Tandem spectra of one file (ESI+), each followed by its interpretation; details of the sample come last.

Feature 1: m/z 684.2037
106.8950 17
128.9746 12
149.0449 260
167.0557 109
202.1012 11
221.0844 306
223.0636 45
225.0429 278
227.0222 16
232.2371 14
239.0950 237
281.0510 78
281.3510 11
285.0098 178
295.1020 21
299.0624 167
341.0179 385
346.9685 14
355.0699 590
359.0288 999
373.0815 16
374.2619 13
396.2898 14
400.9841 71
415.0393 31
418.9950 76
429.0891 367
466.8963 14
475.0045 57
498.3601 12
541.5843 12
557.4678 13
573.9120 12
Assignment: Reads as siloxane background ion. It comes off at 82 s.

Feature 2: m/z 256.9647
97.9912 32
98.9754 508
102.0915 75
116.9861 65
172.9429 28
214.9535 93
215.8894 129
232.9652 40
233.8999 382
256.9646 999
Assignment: Reads as inorganic or metal-containing ion. It comes off at 12 s.

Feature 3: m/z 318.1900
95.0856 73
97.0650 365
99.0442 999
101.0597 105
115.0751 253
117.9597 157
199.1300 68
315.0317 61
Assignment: Likely formula C15H24O6 ([M+NH4]+, ion C15H28NO6+). It comes off at 97 s.
Peak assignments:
  95.0856 = C7H11+
  97.0650 = C6H9O+
  99.0442 = C5H7O2+
  101.0597 = C5H9O2+
  115.0751 = C6H11O2+

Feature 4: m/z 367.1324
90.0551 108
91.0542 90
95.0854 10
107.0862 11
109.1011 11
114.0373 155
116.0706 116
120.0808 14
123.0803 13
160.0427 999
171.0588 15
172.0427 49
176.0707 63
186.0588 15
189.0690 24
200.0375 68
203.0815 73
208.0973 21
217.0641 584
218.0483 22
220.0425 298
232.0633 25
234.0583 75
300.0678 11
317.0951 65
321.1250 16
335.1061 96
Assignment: Likely COC(=O)C(NC(=O)Cc1ccccc1)C1NC(C(=O)O)C(C)(C)S1 (C17H22N2O5S, [M+H]+). Likely class: Carboxylic acids and derivatives. It comes off at 167 s.
Candidates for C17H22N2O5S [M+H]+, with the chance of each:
  COC(=O)C(NC(=O)Cc1ccccc1)C1NC(C(=O)O)C(C)(C)S1 72%
  something else 28%
Peak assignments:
  90.0551 = C3H8NO2+
  91.0542 = C7H7+ benzyl/tropylium
  114.0373 = C5H8NS+
  116.0706 = C5H10NO2+
  160.0427 = C6H10NO2S+
  172.0427 = C7H10NO2S+ (C10H13NO3 lost)
  176.0707 = C10H10NO2+ (C7H13NO3S lost)
  200.0375 = C8H10NO3S+ (C9H13NO2 lost)
  203.0815 = C11H11N2O2+ (C6H12O3S lost)
  220.0425 = C11H10NO2S+ (C6H13NO3 lost)
  234.0583 = C12H12NO2S+ (C5H11NO3 lost)
  317.0951 = C16H17N2O3S+ (CH6O2 lost)
  335.1061 = C16H19N2O4S+ (CH4O lost)

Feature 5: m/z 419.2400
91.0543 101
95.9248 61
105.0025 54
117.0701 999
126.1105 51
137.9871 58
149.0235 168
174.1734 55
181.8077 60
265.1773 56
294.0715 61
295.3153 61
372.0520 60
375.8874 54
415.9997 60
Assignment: Low-mass fragments fit 117.0701 C9H9+, 91.0543 C7H7+. It comes off at 78 s.

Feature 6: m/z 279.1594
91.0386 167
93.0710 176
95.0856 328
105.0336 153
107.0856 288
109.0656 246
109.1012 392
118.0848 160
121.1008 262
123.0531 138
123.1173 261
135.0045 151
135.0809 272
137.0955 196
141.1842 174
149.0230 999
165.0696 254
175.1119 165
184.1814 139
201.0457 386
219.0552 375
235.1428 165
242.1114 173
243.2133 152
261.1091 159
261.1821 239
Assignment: Likely formula C16H22O4 ([M+H]+, ion C16H23O4+). Likely class: Benzene and substituted derivatives. It comes off at 151 s.
Candidates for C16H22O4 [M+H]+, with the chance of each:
  Octyl hydrogen phthalate, CCCCCCCCOC(=O)c1ccccc1C(=O)O 7%
  Diisobutyl phthalate, CC(C)COC(=O)c1ccccc1C(=O)OCC(C)C 5%
  something else 88%
Peak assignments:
  91.0386 = C3H7O3+ (C13H16O lost)
  95.0856 = C7H11+ (C9H12O4 lost)
  105.0336 = C7H5O+ (C9H18O3 lost)
  107.0856 = C8H11+ (C8H12O4 lost)
  109.0656 = C7H9O+ (C9H14O3 lost)
  109.1012 = C8H13+ (C8H10O4 lost)
  121.1008 = C9H13+ (C7H10O4 lost)
  123.1173 = C9H15+ (C7H8O4 lost)
  135.0809 = C9H11O+ (C7H12O3 lost)
  137.0955 = C9H13O+ (C7H10O3 lost)
  149.0230 = C8H5O3+ (C8H18O lost)
  165.0696 = C13H9+ (C3H14O4 lost)
  175.1119 = C12H15O+ (C4H8O3 lost)

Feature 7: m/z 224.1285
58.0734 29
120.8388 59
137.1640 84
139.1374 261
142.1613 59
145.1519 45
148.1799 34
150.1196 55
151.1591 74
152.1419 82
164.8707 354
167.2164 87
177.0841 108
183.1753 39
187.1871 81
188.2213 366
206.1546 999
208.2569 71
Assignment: The ion is C12H18NO3+. This scan alone may not settle the call. Much of the strong signal is not assigned to this ion. It comes off at 107 s.

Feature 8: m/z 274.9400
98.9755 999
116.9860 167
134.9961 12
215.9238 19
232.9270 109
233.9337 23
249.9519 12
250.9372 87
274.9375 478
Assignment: Reads as inorganic or metal-containing ion. It comes off at 11 s.

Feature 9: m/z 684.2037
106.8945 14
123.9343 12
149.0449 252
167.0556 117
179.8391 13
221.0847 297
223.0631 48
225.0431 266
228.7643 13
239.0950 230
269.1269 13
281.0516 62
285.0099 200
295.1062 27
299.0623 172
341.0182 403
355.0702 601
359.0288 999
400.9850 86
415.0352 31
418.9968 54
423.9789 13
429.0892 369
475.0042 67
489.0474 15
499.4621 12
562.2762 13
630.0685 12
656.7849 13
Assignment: Reads as siloxane background ion. It comes off at 146 s.

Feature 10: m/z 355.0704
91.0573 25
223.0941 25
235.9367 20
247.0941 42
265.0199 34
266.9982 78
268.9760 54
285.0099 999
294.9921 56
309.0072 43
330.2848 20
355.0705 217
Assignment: Reads as siloxane background ion. It comes off at 142 s.

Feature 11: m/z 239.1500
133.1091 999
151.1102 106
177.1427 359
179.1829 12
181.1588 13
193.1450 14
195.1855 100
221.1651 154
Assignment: The ion is C10H23O6+. This scan alone may not settle the call. Much of the strong signal is not assigned to this ion. It comes off at 175 s.

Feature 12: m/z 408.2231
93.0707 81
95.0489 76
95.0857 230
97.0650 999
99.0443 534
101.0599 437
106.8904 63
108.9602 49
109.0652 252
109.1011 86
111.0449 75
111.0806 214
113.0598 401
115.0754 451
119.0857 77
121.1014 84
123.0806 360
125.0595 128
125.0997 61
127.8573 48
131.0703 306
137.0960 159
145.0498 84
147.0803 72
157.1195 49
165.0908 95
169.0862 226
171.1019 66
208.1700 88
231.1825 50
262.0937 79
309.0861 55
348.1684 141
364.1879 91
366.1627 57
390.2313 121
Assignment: Ranked ion formulas (unconfirmed): C18H34NO9+ (89% of fragment height); C19H38NO4S2+ (93% of fragment height). The first would be C18H30O9 as [M+NH4]+. Assuming C18H34NO9+: fragment formulas: 262.0937 C10H16NO7+, 208.1700 C13H22NO+, 171.1019 C9H15O3+, 169.0862 C9H13O3+, 165.0908 C10H13O2+, 147.0803 C10H11O+, 145.0498 C6H9O4+, 137.0960 C9H13O+, 131.0703 C6H11O3+, 125.0595 C7H9O2+, 123.0806 C8H11O+, 121.1014 C9H13+, 119.0857 C9H11+, 115.0754 C6H11O2+, 113.0598 C6H9O2+, 111.0806 C7H11O+, 111.0449 C6H7O2+, 109.1011 C8H13+, 109.0652 C7H9O+, 101.0599 C5H9O2+, 99.0443 C5H7O2+, 97.0650 C6H9O+, 95.0857 C7H11+, 95.0489 C6H7O+, 93.0707 C7H9+. It comes off at 185 s.

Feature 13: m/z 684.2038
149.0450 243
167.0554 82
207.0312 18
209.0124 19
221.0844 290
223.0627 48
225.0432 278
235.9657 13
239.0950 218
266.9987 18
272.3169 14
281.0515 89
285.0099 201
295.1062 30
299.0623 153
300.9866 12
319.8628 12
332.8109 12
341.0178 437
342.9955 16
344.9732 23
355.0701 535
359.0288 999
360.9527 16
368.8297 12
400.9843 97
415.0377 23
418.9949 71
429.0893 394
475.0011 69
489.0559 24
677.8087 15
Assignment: Reads as siloxane background ion. It comes off at 18 s.

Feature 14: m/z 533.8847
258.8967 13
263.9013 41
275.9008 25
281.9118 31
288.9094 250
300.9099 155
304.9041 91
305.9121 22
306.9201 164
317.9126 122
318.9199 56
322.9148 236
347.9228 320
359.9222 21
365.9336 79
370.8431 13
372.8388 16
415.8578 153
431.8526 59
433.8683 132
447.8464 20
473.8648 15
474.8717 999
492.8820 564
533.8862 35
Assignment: Reads as inorganic or metal-containing ion. It comes off at 9 s.

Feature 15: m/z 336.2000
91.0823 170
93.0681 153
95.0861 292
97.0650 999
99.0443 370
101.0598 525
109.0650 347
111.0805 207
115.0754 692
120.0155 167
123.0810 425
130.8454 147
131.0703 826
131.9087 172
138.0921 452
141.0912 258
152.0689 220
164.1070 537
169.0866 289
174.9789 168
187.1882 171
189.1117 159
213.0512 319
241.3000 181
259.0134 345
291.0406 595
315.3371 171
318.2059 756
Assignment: Low-mass fragments fit 141.0912 C8H13O2+, 138.0921 C8H12NO+, 123.0810 C8H11O+, 109.0650 C7H9O+, 99.0443 C5H7O2+, 97.0650 C6H9O+, 95.0861 C7H11+. It comes off at 182 s.

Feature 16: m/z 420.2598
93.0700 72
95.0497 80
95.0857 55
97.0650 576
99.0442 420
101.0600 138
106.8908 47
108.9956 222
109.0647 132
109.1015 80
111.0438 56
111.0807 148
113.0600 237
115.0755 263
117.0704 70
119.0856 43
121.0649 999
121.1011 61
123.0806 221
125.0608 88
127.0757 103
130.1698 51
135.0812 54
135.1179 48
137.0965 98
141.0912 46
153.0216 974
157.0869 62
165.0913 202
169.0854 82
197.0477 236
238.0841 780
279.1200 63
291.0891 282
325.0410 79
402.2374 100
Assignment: Ion formula probably C20H38NO8+. It comes off at 184 s.
Peak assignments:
  93.0700 = C7H9+
  95.0497 = C6H7O+
  95.0857 = C7H11+
  97.0650 = C6H9O+
  99.0442 = C5H7O2+
  101.0600 = C5H9O2+
  109.0647 = C7H9O+
  109.1015 = C8H13+
  111.0438 = C6H7O2+
  111.0807 = C7H11O+
  113.0600 = C6H9O2+
  115.0755 = C6H11O2+
  117.0704 = C9H9+
  119.0856 = C9H11+
  121.0649 = C8H9O+
  121.1011 = C9H13+
  123.0806 = C8H11O+
  125.0608 = C7H9O2+
  127.0757 = C7H11O2+
  135.0812 = C9H11O+
  135.1179 = C10H15+
  137.0965 = C9H13O+
  141.0912 = C8H13O2+
  157.0869 = C8H13O3+
  165.0913 = C10H13O2+
  169.0854 = C9H13O3+

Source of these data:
Sample origin: Homo sapiens
Acquired on: LTQ Orbitrap Velos
Run details: treatment: icMERS-CoV infection; method: lipidomics, positive mode, LC-MS/MS, LTQ Orbitrap Velos; extract: MPLEx chloroform/methanol, lipid phase; material: primary human airway epithelial cells; time: 12 h
Data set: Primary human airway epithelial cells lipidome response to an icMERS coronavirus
